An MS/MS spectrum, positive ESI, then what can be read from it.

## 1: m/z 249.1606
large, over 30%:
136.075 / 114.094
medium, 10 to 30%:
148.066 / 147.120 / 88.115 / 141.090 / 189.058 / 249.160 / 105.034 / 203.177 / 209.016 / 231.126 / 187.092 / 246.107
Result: Ion formula probably C12H22N2NaO2+. Another ion of the same compound would help confirm this. (p = 0.80). Eluted at 65 s.

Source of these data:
Source: Homo sapiens
MS platform: maXis
Preparation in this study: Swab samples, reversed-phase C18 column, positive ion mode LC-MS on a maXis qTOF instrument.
Material: skin swab, chest
Method: C18 column, positive mode, maXis
Project: Surferbiome Morocco
